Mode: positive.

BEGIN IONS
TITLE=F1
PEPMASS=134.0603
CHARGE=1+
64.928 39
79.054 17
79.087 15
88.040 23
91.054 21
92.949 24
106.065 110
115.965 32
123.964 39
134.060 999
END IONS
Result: Ion C8H8NO+, likely [M+H]+ of C8H7NO; structure open. Observed at 133 s.

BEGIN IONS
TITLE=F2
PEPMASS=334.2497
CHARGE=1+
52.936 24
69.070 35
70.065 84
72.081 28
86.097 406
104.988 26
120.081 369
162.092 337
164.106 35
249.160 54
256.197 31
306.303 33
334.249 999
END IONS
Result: Formula candidates: C19H32N3O2+, score 0.31. Small ions: 120.081 C8H10N+, 86.097 C5H12N+, 72.081 C4H10N+, 70.065 C4H8N+, 69.070 C5H9+. Observed at 137 s.

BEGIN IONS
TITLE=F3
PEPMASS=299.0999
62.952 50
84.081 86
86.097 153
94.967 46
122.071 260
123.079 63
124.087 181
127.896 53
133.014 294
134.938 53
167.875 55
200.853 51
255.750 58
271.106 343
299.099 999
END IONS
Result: Mass differences fit CO to 271.106. Small ions: 124.087 C6H10N3+, 122.071 C6H8N3+, 86.097 C5H12N+, 84.081 C5H10N+. Observed at 139 s.

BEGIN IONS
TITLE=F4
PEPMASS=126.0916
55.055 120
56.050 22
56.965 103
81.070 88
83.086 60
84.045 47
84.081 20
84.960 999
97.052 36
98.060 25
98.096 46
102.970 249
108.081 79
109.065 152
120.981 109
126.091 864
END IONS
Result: Composition C7H12NO+; not identified further. Much of the strong signal is not assigned to this ion. Observed at 140 s.

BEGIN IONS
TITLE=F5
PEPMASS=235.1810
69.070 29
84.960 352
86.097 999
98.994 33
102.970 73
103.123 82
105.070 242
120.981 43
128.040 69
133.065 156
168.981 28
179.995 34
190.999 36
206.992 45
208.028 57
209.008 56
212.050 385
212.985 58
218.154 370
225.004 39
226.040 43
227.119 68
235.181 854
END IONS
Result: Best ion formula, uncertain: C14H23N2O+. Possibly formed in the source. Estimated probability 0.60. Observed at 144 s.
Peak assignments: m/z 86.097 C5H12N+ | m/z 103.123 C5H15N2+ | m/z 105.070 C8H9+ | m/z 133.065 C9H9O+ | m/z 218.154 C14H20NO+ | m/z 235.181 C14H23N2O+ (precursor)

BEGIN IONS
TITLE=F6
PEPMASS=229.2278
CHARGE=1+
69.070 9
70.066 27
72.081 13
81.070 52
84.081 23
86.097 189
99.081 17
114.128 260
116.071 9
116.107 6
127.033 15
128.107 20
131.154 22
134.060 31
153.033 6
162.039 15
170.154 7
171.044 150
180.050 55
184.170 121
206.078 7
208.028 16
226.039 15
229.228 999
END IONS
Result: Ion C13H29N2O+, likely [M+H]+ of C13H28N2O; structure open. This scan alone may not settle the call. Estimated probability 0.87. Observed at 145 s.
Peak assignments: m/z 70.066 C4H8N+ | m/z 72.081 C4H10N+ | m/z 81.070 C6H9+ | m/z 84.081 C5H10N+ | m/z 86.097 C5H12N+ | m/z 99.081 C6H11O+ | m/z 114.128 C7H16N+ | m/z 128.107 C7H14NO+ | m/z 131.154 C7H19N2+ | m/z 184.170 C11H22NO+ | m/z 229.228 C13H29N2O+ (precursor)

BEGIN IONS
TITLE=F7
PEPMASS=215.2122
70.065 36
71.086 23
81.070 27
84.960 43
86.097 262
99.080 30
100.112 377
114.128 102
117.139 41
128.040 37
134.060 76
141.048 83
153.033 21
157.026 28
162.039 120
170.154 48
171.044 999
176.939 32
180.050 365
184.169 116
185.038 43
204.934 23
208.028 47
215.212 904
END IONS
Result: Mass differences fit CH5N to 184.169. Small ions: 114.128 C7H16N+, 100.112 C6H14N+, 86.097 C5H12N+. Observed at 145 s.

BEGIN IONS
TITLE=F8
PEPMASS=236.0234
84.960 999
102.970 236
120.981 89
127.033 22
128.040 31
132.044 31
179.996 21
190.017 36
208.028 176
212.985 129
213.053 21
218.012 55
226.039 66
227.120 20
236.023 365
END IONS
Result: Likely calcium adduct ion: CaC9H10NO4+. Estimated probability 0.57. Observed at 149 s.

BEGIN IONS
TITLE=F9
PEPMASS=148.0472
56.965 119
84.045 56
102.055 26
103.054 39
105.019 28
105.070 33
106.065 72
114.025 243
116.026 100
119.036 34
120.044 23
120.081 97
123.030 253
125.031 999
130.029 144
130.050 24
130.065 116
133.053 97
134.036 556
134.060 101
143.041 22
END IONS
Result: Small ions: 84.045 C4H6NO+. Observed at 150 s.

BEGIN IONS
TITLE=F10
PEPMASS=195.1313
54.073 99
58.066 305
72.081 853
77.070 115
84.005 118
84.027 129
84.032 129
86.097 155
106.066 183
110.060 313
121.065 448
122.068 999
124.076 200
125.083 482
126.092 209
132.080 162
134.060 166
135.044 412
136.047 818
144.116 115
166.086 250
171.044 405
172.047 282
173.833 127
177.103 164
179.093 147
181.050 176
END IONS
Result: Not annotated. Observed at 151 s.

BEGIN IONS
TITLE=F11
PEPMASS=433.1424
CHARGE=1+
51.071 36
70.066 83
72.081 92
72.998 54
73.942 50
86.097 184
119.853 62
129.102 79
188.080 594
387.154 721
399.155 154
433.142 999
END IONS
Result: Formula candidates: C21H25N2O6S+, score 0.31. Mass differences fit H2S to 399.155. Small ions: 86.097 C5H12N+, 72.081 C4H10N+, 70.066 C4H8N+. Observed at 151 s.

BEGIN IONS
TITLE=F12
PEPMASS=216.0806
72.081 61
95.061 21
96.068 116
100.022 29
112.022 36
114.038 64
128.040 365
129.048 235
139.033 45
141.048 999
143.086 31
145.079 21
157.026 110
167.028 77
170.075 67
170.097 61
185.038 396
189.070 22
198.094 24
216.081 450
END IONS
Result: [M+H]+ of C8H13N3O2S; best candidate, uncertain: Ovothiol B, CNC(Cc1c(S)ncn1C)C(=O)O. Likely class: Carboxylic acids and derivatives. Estimated probability 0.56. Observed at 152 s.
Candidates for C8H13N3O2S [M+H]+, with the chance of each: 0.56 Ovothiol B, CNC(Cc1c(S)ncn1C)C(=O)O | 0.44 something else
Peak assignments: m/z 72.081 C4H10N+ | m/z 114.038 C5H8NS+ | m/z 129.048 C5H9N2S+ | m/z 139.033 C6H7N2S+ | m/z 141.048 C6H9N2S+ | m/z 167.028 C7H7N2OS+ | m/z 170.075 C7H12N3S+ | m/z 185.038 C7H9N2O2S+ | m/z 216.081 C8H14N3O2S+ (precursor)

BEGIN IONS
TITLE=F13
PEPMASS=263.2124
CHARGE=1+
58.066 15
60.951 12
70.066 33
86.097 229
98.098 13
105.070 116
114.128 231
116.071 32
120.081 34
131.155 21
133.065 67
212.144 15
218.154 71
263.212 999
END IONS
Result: Best ion formula, uncertain: C16H27N2O+. Estimated probability 0.71. Observed at 157 s.
Peak assignments: m/z 58.066 C3H8N+ | m/z 70.066 C4H8N+ | m/z 86.097 C5H12N+ | m/z 105.070 C8H9+ | m/z 114.128 C7H16N+ | m/z 120.081 C8H10N+ | m/z 131.155 C7H19N2+ | m/z 133.065 C9H9O+ | m/z 218.154 C14H20NO+ | m/z 263.212 C16H27N2O+ (precursor)

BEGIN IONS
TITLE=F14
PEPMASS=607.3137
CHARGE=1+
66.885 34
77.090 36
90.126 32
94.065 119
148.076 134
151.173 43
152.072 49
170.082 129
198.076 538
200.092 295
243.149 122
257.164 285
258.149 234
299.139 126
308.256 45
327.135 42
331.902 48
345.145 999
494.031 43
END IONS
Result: Best ion formula, uncertain: C33H43N4O7+. Another ion of the same compound would help confirm this. Estimated probability 0.83. Observed at 157 s.
Peak assignments: m/z 94.065 C6H8N+ | m/z 148.076 C9H10NO+ | m/z 170.082 C8H12NO3+ | m/z 198.076 C9H12NO4+ | m/z 200.092 C9H14NO4+ | m/z 243.149 C15H19N2O+ | m/z 257.164 C16H21N2O+ | m/z 258.149 C16H20NO2+ | m/z 299.139 C17H19N2O3+ | m/z 345.145 C18H21N2O5+

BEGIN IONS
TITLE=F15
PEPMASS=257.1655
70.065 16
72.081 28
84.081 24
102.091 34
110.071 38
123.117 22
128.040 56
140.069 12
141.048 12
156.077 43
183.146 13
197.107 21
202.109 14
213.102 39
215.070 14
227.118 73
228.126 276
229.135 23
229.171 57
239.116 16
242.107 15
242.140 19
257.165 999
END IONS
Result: Ion C16H21N2O+, likely [M+H]+ of C16H20N2O; structure open. Estimated probability 0.83. Observed at 158 s.
Peak assignments: m/z 70.065 C4H8N+ | m/z 72.081 C4H10N+ | m/z 84.081 C5H10N+ | m/z 102.091 C5H12NO+ | m/z 123.117 C9H15+ | m/z 197.107 C13H13N2+ | m/z 213.102 C13H13N2O+ | m/z 227.118 C14H15N2O+ | m/z 228.126 C14H16N2O+• | m/z 229.171 C15H21N2+ | m/z 257.165 C16H21N2O+ (precursor)

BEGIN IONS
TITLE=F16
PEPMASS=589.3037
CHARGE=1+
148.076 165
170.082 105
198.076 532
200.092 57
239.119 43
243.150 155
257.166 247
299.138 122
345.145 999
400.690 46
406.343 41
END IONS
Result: Tentatively C=CC1=C(C)C(=O)NC1Cc1[nH]c(Cc2[nH]c3c(c2C)C(=O)CC3=C2NC(C(=O)O)C(C)C2CCC(=O)O)c(CC)c1C or a related isomer (C33H40N4O6, [M+H]+). Likely class: Tetrapyrroles and derivatives. Estimated probability 0.50. Observed at 159 s.
Candidates for C33H40N4O6 [M+H]+, with the chance of each: 0.22 C=CC1=C(C)C(=O)NC1Cc1[nH]c(Cc2[nH]c3c(c2C)C(=O)CC3=C2NC(C(=O)O)C(C)C2CCC(=O)O)c(CC)c1C | 0.04 C=CC1=C(C)C(=O)NC1Cc1[nH]c(Cc2[nH]c3c(c2C)C(=O)CC3=C2NC(CC(=O)O)C(C)C2CC(=O)O)c(CC)c1C | 0.74 something else
Peak assignments: m/z 148.076 C9H10NO+ | m/z 170.082 C8H12NO3+ | m/z 198.076 C9H12NO4+ | m/z 200.092 C9H14NO4+ | m/z 243.150 C15H19N2O+ | m/z 257.166 C16H21N2O+ | m/z 299.138 C17H19N2O3+ | m/z 345.145 C18H21N2O5+

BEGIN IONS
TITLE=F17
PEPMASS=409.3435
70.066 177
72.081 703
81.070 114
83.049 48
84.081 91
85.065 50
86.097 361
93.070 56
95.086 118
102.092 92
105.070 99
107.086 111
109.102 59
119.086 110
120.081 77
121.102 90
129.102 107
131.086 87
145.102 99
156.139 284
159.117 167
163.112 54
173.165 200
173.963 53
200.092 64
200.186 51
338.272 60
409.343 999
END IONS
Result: Formula candidates: C24H45N2O3+, score 0.22. Small ions: 173.165 C9H21N2O+, 163.112 C11H15O+, 159.117 C12H15+, 156.139 C9H18NO+, 145.102 C11H13+, 131.086 C10H11+, 129.102 C6H13N2O+, 121.102 C9H13+, 119.086 C9H11+, 107.086 C8H11+, 105.070 C8H9+, 102.092 C5H12NO+, 95.086 C7H11+, 93.070 C7H9+, 86.097 C5H12N+, 85.065 C5H9O+, 84.081 C5H10N+, 81.070 C6H9+, 72.081 C4H10N+. Observed at 162 s.

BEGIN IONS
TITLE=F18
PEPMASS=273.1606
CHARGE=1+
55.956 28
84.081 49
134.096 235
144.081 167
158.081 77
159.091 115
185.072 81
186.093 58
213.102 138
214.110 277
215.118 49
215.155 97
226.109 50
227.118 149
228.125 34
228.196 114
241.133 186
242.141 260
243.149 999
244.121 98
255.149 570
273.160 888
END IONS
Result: Ion C16H21N2O2+, likely [M+H]+ of C16H20N2O2; structure open. This scan alone may not settle the call. Estimated probability 0.77. Observed at 164 s.
Peak assignments: m/z 84.081 C5H10N+ | m/z 134.096 C9H12N+ | m/z 144.081 C10H10N+ | m/z 159.091 C10H11N2+ | m/z 185.072 C11H9N2O+ | m/z 213.102 C13H13N2O+ | m/z 214.110 C13H14N2O+• | m/z 215.118 C13H15N2O+ | m/z 215.155 C14H19N2+ | m/z 227.118 C14H15N2O+ | m/z 241.133 C15H17N2O+ | m/z 242.141 C15H18N2O+• | m/z 243.149 C15H19N2O+ | m/z 255.149 C16H19N2O+ | m/z 273.160 C16H21N2O2+ (precursor)

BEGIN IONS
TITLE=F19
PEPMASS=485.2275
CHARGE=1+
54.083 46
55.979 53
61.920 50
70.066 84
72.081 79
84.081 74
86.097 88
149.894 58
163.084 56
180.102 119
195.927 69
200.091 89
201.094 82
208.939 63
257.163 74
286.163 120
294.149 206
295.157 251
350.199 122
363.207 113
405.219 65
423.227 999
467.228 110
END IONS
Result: Best ion formula, uncertain: C26H33N2O7+. Estimated probability 0.50. Observed at 165 s.
Peak assignments: m/z 70.066 C4H8N+ | m/z 72.081 C4H10N+ | m/z 84.081 C5H10N+ | m/z 86.097 C5H12N+ | m/z 180.102 C10H14NO2+ | m/z 200.091 C9H14NO4+ | m/z 294.149 C19H20NO2+ | m/z 295.157 C19H21NO2+• | m/z 350.199 C22H26N2O2+• | m/z 363.207 C23H27N2O2+ | m/z 423.227 C25H31N2O4+

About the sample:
Source given for the study: environmental samples
Acquired on: Q Exactive
Preparation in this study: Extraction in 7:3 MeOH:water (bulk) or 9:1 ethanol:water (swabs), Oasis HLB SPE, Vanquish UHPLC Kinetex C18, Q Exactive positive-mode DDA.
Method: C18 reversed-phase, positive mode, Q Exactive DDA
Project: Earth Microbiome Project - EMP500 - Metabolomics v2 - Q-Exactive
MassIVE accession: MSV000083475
